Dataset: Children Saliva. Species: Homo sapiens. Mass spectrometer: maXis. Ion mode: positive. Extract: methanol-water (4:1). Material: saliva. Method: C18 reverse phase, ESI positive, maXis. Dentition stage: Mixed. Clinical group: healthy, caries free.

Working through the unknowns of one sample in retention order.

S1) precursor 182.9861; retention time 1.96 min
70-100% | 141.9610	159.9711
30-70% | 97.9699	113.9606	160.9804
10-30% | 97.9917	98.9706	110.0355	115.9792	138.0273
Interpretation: Likely inorganic or metal-containing ion. Confidence 0.80.

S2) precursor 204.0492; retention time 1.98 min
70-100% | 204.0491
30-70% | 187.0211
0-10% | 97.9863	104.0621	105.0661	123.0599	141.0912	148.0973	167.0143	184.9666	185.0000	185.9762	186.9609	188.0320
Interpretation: The ion is C8H11FNO2S+. A better scan would help confirm this. Confidence 0.97.
Peaks: 123.0599 = C8H8F+ (H3NO2S lost) | 187.0211 = C8H8FO2S+ (NH3 lost) | 204.0491 = C8H11FNO2S+ (precursor)

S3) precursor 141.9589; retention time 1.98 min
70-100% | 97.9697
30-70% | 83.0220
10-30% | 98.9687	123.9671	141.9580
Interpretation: Ion formula probably C4NO3S+. Another ion of the same compound would help confirm this. Confidence 0.67.
Peaks: 97.9697 = C3NOS+ (CO2 lost) | 141.9580 = C4NO3S+ (precursor)

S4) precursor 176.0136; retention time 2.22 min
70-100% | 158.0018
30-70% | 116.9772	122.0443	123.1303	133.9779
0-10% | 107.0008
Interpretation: Likely iron adduct ion: FeC5H12O3+. A better scan would help confirm this. Confidence 0.73.

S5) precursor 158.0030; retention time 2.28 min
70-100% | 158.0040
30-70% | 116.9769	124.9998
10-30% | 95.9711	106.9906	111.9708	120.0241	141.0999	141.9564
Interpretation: Likely inorganic or metal-containing ion. A better scan would help confirm this. Confidence 0.65.

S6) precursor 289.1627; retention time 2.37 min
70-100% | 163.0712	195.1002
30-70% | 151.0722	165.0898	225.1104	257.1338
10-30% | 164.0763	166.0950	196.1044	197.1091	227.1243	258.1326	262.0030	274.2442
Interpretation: Ion C10H21N6O4+, likely [M+H]+ of C10H20N6O4; structure open. Likely class: Organooxygen compounds. Confidence 0.77.
Peaks: 163.0712 = C5H11N2O4+ | 165.0898 = C8H11N3O+• | 195.1002 = C9H13N3O2+• | 227.1243 = C8H15N6O2+ (C2H6O2 lost) | 257.1338 = C9H17N6O3+ (CH4O lost)
Structure candidates for C10H20N6O4 [M+H]+, most likely first: COCNc1nc(NCOC)nc(N(CO)COC)n1: 0.33 | COCN(CO)c1nc(N)nc(N(COC)COC)n1: 0.23 | something else: 0.44

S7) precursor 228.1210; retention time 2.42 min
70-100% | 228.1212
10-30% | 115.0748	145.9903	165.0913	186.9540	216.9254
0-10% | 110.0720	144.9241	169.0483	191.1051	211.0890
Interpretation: Ion formula probably C9H19NNaO4+. Another ion of the same compound would help confirm this.

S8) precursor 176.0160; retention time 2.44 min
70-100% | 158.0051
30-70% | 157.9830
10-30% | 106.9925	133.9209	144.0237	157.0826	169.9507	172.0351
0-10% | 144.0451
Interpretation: Ranked ion formulas (unconfirmed): C9H6NOS+ 0.82. The first would be C9H5NOS as [M+H]+. Losses from the precursor: H2O to 158.0051.

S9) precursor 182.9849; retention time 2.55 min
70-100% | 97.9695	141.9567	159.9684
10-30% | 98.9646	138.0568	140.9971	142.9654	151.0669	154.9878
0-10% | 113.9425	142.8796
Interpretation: Likely inorganic or metal-containing ion. A better scan would help confirm this. Confidence 0.78.

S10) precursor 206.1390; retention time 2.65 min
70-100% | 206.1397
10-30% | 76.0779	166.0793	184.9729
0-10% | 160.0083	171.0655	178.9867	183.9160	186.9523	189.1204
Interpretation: Ion formula probably C9H20NO4+.

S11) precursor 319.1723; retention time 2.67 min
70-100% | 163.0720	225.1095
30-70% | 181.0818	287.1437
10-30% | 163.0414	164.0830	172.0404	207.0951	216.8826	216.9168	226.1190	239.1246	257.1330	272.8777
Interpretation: Ion formula probably C11H23N6O5+. Confidence 0.53.
Peaks: 181.0818 = C5H13N2O5+ | 225.1095 = C8H13N6O2+ (C3H10O3 lost) | 226.1190 = C10H16N3O3+ (CH7N3O2 lost) | 239.1246 = C9H15N6O2+ (C2H8O3 lost)
Structure candidates for C11H22N6O5 [M+H]+, most likely first: COCN(CO)c1nc(NCO)nc(N(COC)COC)n1: 0.24 | COCNc1nc(N(CO)COC)nc(N(CO)COC)n1: 0.04 | something else: 0.72

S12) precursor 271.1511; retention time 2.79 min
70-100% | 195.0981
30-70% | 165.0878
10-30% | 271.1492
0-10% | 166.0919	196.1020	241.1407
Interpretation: Ion formula probably C10H19N6O3+. Another ion of the same compound would help confirm this. Confidence 0.72.
Peaks: 165.0878 = C6H9N6+ | 195.0981 = C7H11N6O+ (C3H8O2 lost) | 241.1407 = C9H17N6O2+ (CH2O lost) | 271.1492 = C10H19N6O3+ (precursor)

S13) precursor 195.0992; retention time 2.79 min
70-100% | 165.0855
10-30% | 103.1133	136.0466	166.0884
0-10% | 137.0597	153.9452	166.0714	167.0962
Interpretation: Ion formula probably C9H16NaO3+. A better scan would help confirm this.

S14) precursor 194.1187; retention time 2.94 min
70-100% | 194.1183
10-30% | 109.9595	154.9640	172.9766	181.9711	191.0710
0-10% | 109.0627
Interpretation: Ion formula probably C11H16NO2+. A better scan would help confirm this.

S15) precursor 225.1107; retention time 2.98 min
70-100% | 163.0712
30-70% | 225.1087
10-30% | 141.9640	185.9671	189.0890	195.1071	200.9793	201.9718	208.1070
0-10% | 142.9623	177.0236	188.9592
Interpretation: The ion is C10H18NaO4+. A better scan would help confirm this. Some main peaks are unassigned, so the spectrum may be mixed.

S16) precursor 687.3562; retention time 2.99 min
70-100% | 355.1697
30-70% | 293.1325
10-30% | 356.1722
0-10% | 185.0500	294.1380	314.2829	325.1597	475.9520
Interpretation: [2M+Na]+ of C12H24N6O5; a weak lead is COCN(COC)c1nc(NCO)nc(N(COC)COC)n1 or something close to it. Another ion of the same compound would help confirm this. Confidence 0.51.

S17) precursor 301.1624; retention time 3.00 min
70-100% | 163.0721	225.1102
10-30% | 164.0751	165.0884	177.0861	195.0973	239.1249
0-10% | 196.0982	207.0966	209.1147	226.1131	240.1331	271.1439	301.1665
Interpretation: Ion C11H21N6O4+, likely [M+H]+ of C11H20N6O4; structure open. Confidence 0.89.
Peaks: 165.0884 = C6H9N6+ | 177.0861 = C6H13N2O4+ | 209.1147 = C8H13N6O+ (C3H8O3 lost) | 225.1102 = C8H13N6O2+ (C3H8O2 lost) | 239.1249 = C9H15N6O2+ (C2H6O2 lost)

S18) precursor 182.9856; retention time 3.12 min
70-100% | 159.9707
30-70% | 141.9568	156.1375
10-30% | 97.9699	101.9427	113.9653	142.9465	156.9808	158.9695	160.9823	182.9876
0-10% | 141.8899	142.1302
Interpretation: Likely inorganic or metal-containing ion. Confidence 0.80.

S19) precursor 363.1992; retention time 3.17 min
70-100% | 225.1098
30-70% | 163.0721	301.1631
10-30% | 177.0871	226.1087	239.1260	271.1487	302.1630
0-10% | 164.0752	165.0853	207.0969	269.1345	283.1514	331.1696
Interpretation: [M+H]+ of C13H26N6O6; best candidate, uncertain: COCN(CO)c1nc(N(CO)COC)nc(N(COC)COC)n1. Confidence 0.51.
Peaks: 207.0969 = C7H15N2O5+ | 225.1098 = C10H15N3O3+• | 239.1260 = C11H17N3O3+• | 269.1345 = C10H17N6O3+ (C3H10O3 lost) | 283.1514 = C11H19N6O3+ (C2H8O3 lost)
Structure candidates for C13H26N6O6 [M+H]+, most likely first: COCN(CO)c1nc(N(CO)COC)nc(N(COC)COC)n1: 0.51 | COCN(COC)c1nc(N(CO)CO)nc(N(COC)COC)n1: 0.08 | something else: 0.41

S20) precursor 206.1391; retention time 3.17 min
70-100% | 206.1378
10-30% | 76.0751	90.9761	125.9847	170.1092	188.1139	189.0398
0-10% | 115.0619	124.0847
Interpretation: Ion formula probably C9H20NO4+.

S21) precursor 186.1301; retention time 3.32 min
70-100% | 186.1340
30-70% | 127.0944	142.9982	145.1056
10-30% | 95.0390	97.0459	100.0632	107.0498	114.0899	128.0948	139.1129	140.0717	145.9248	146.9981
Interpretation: Unassigned.

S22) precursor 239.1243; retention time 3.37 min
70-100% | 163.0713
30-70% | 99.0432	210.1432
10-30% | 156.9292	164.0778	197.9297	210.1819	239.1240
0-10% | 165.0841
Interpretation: Ion formula probably C11H20NaO4+. A better scan would help confirm this.

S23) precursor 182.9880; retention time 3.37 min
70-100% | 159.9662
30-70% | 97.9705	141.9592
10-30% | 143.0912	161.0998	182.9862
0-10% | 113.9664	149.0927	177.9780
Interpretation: Likely inorganic or metal-containing ion. Confidence 0.80.

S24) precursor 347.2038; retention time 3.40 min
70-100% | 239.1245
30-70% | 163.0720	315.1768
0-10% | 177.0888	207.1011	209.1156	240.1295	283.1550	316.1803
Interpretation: The ion is C13H27N6O5+. Likely class: Triazines. Confidence 0.97.
Peaks: 177.0888 = C7H9N6+ | 315.1768 = C12H23N6O4+ (CH4O lost)

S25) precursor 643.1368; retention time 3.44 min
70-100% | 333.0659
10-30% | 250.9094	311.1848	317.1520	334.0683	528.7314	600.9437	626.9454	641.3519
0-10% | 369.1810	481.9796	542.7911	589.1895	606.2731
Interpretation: Ion formula probably C24H28N8NaO8S2+. A better scan would help confirm this.

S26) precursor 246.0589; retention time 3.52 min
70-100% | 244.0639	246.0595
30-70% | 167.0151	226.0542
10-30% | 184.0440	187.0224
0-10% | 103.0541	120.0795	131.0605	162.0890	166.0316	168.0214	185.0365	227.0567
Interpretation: The ion is C10H13FNO3S+. Confidence 0.99.
Peaks: 103.0541 = C8H7+ | 166.0316 = C8H8NOS+ (C2H5FO2 lost) | 167.0151 = C8H7O2S+ (C2H6FNO lost) | 187.0224 = C8H8FO2S+ (C2H5NO lost) | 226.0542 = C10H12NO3S+ (HF lost) | 246.0595 = C10H13FNO3S+ (precursor)

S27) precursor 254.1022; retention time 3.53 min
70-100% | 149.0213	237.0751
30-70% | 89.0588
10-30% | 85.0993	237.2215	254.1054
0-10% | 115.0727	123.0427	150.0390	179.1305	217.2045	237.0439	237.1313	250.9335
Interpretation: Ion formula probably C12H16NO5+. A better scan would help confirm this. Confidence 0.79.
Peaks: 89.0588 = C4H9O2+ | 150.0390 = C4H8NO5+ | 237.0751 = C12H13O5+ (NH3 lost)

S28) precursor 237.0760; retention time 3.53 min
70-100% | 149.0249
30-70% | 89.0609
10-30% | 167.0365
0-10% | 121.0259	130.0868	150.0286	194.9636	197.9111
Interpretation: The ion is C12H13O5+. A better scan would help confirm this. Some main peaks are unassigned, so the spectrum may be mixed.

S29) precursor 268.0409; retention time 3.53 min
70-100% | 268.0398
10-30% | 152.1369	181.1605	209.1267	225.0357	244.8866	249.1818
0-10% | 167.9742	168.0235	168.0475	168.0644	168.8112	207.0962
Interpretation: The ion is C10H12FNNaO3S+. Another ion of the same compound would help confirm this.
